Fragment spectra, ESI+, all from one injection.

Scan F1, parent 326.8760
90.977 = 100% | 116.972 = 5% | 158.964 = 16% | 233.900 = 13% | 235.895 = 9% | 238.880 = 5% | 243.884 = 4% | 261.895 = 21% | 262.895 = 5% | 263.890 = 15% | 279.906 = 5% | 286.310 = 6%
Reads as inorganic or metal-containing ion. Confidence 0.80. Observed at 2.8 min.

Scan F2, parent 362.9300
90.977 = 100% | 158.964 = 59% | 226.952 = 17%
Probably not a sample metabolite as such: salt cluster ion, C2H9O10SNa6+. Confidence 0.97. Observed at 2.8 min.

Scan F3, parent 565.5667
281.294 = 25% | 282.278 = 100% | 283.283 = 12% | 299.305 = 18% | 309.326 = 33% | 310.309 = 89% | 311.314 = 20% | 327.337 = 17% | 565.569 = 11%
[M+H]+ of C36H72N2O2; a weak lead is N-[2-(hexadecanoylamino)ethyl]octadecanamide, CCCCCCCCCCCCCCCCCC(=O)NCCNC(=O)CCCCCCCCCCCCCCC or something close to it. Class: Fatty Acyls. Confidence 0.52. Observed at 2.7 min.
Peak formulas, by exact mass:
m/z 281.294 C18H37N2+
m/z 282.278 C18H36NO+
m/z 299.305 C18H39N2O+
m/z 309.326 C20H41N2+
m/z 310.309 C20H40NO+
m/z 327.337 C20H43N2O+
m/z 565.569 precursor
Chance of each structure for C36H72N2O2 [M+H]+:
N-[2-(hexadecanoylamino)ethyl]octadecanamide, CCCCCCCCCCCCCCCCCC(=O)NCCNC(=O)CCCCCCCCCCCCCCC: 0.43
something else: 0.57

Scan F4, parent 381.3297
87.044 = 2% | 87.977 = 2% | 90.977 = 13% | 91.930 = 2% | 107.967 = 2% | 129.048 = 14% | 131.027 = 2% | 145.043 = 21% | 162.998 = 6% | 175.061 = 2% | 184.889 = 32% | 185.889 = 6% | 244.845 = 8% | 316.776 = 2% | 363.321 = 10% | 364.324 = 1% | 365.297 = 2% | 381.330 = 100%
Precursor loses H2O to 363.321. Observed at 2.8 min.

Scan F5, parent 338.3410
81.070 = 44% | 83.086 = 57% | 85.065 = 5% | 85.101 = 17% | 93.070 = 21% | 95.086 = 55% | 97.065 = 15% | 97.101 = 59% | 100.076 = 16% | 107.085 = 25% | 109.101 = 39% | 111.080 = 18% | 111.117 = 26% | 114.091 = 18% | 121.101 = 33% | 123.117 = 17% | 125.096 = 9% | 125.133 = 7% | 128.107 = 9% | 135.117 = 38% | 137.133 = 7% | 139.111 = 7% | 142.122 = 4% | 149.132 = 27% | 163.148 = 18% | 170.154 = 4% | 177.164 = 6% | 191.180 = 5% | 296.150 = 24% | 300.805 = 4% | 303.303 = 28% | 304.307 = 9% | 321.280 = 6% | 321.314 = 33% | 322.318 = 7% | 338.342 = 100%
Likely formula C22H43NO ([M+H]+, ion C22H44NO+). Class: Fatty Acyls. Confidence 0.96. Observed at 2.6 min.
Peak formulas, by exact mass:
m/z 81.070 C6H9+
m/z 83.086 C6H11+
m/z 85.065 C5H9O+
m/z 85.101 C6H13+
m/z 93.070 C7H9+
m/z 95.086 C7H11+
m/z 97.065 C6H9O+
m/z 97.101 C7H13+
m/z 100.076 C5H10NO+
m/z 107.085 C8H11+
m/z 109.101 C8H13+
m/z 111.080 C7H11O+
m/z 111.117 C8H15+
m/z 114.091 C6H12NO+
m/z 121.101 C9H13+
m/z 123.117 C9H15+
m/z 125.096 C8H13O+
m/z 125.133 C9H17+
m/z 128.107 C7H14NO+
m/z 135.117 C10H15+
m/z 137.133 C10H17+
m/z 139.111 C9H15O+
m/z 142.122 C8H16NO+
m/z 149.132 C11H17+
m/z 163.148 C12H19+
m/z 170.154 C10H20NO+
m/z 177.164 C13H21+
m/z 303.303 C22H39+ (loss of H2O + NH3)
m/z 321.314 C22H41O+ (loss of NH3)
m/z 338.342 precursor

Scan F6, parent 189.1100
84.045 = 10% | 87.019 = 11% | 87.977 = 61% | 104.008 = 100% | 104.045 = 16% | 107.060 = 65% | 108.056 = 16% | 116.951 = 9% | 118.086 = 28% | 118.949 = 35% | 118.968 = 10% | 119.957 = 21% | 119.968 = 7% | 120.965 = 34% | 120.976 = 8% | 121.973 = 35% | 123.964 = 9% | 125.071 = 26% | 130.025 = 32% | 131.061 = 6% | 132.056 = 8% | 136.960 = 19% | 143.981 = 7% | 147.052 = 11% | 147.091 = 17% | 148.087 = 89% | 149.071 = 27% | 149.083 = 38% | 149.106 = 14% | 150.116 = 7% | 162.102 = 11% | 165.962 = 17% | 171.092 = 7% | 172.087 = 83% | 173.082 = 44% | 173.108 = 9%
Unassigned. Observed at 2.8 min.

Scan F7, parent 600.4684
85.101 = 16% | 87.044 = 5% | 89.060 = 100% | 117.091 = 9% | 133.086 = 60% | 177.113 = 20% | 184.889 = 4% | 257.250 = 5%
Likely Polidocanol, CCCCCCCCCCCCOCCOCCOCCOCCOCCOCCOCCOCCOCCO or a close isomer (C30H62O10, [M+NH4]+). Class: Organooxygen compounds. Confidence 0.84. Observed at 2.5 min.
Peak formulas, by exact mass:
m/z 85.101 C6H13+
m/z 87.044 C4H7O2+
m/z 89.060 C4H9O2+
m/z 117.091 C6H13O2+
m/z 133.086 C6H13O3+
m/z 177.113 C8H17O4+
Chance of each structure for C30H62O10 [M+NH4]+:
Polidocanol, CCCCCCCCCCCCOCCOCCOCCOCCOCCOCCOCCOCCOCCO: 0.84
something else: 0.16

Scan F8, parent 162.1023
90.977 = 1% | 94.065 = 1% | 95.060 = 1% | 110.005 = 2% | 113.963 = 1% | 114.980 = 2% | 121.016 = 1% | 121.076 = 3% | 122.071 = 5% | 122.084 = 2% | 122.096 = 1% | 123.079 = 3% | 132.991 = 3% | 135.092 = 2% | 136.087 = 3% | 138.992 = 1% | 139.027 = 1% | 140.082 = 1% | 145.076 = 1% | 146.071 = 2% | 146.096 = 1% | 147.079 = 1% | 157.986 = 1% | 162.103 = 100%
Best ion formula, uncertain: C9H12N3+. Confidence 0.90. Observed at 2.8 min.
Peak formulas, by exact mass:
m/z 94.065 C6H8N+ (loss of C3H4N2)
m/z 95.060 C5H7N2+ (loss of C4H5N)
m/z 121.076 C7H9N2+ (loss of C2H3N)
m/z 122.071 C6H8N3+ (loss of C3H4)
m/z 122.084 C7H10N2+•
m/z 122.096 C8H12N+ (loss of CN2)
m/z 123.079 C6H9N3+•
m/z 135.092 C8H11N2+ (loss of HCN)
m/z 136.087 C7H10N3+ (loss of C2H2)
m/z 145.076 C9H9N2+ (loss of NH3)
m/z 146.071 C8H8N3+ (loss of CH4)
m/z 147.079 C8H9N3+•
m/z 162.103 precursor

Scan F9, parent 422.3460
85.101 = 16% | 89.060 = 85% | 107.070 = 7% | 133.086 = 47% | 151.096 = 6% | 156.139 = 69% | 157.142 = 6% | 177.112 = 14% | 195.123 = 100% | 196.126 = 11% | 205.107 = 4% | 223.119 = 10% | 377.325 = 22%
Best ion formula, uncertain: C22H48NO6+. Class: Carboxylic acids and derivatives. Confidence 0.86. Observed at 2.7 min.
Peak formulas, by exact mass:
m/z 85.101 C6H13+
m/z 107.070 C4H11O3+
m/z 151.096 C6H15O4+
m/z 156.139 C9H18NO+
m/z 195.123 C8H19O5+
m/z 205.107 C9H17O5+
m/z 223.119 C9H19O6+
m/z 377.325 C21H45O5+ (loss of CH3NO)

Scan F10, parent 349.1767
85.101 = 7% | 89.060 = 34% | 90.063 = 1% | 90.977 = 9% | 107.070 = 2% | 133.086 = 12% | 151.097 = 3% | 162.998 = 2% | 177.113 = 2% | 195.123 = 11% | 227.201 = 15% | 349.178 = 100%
Tentative formulas, best first: C16H30O6P+ 0.39. Observed at 2.4 min.

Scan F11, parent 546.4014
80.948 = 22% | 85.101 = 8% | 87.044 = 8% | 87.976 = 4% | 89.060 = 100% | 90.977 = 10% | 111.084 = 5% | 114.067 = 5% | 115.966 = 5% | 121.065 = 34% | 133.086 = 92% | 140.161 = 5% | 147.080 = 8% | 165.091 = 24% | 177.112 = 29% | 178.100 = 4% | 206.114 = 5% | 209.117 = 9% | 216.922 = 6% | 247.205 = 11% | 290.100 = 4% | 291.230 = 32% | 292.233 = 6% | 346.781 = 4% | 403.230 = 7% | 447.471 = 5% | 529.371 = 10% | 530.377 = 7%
[M+NH4]+ of C29H52O8; a weak lead is CCCCCCCCCc1ccc(OCCOCCOCCOCCOCCOCCOCCO)cc1 or something close to it. Class: Benzene and substituted derivatives. Confidence 0.52. Observed at 2.4 min.
Peak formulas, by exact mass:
m/z 85.101 C6H13+
m/z 87.044 C4H7O2+
m/z 121.065 C8H9O+
m/z 147.080 C10H11O+
m/z 165.091 C10H13O2+
m/z 209.117 C12H17O3+
m/z 247.205 C17H27O+
m/z 529.371 C29H53O8+ (loss of NH3)
Chance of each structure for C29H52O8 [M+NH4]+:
CCCCCCCCCc1ccc(OCCOCCOCCOCCOCCOCCOCCO)cc1: 0.21
CCCCCCC(C)(C)c1ccc(OCCOCCOCCOCCOCCOCCOCCO)cc1: 0.18
something else: 0.61

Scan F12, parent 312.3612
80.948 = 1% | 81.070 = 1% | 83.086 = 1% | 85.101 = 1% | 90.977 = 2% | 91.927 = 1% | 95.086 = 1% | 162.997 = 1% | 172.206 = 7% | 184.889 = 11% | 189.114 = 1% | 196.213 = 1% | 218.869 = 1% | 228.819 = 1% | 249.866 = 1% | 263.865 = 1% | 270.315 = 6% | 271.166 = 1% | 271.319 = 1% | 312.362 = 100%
Best ion formula, uncertain: C21H46N+. Observed at 2.5 min.

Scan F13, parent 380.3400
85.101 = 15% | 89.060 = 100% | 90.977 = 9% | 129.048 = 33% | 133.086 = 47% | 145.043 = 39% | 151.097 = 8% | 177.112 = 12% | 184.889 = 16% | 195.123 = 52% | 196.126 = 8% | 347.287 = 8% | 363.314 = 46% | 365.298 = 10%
Precursor loses NH3 to 363.314. Observed at 2.5 min.

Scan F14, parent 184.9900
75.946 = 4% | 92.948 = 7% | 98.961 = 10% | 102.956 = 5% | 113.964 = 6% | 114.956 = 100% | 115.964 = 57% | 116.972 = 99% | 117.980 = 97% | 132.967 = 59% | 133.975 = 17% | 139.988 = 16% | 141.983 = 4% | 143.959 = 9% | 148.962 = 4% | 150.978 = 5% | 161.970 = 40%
Reads as inorganic or metal-containing ion. Confidence 0.80. Observed at 2.6 min.

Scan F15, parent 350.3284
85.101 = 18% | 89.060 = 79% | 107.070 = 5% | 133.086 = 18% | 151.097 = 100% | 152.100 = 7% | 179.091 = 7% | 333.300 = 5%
No annotation. Observed at 2.6 min.

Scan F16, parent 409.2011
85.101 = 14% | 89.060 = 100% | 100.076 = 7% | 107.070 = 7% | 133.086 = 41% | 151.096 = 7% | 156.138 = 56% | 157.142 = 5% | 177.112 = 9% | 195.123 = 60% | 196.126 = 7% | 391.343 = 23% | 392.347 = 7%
Not annotated. Observed at 2.7 min.

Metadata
Mass spectrometer: Q Exactive
Sample: run type: blank
Title: ONR MouseStudy
Accession: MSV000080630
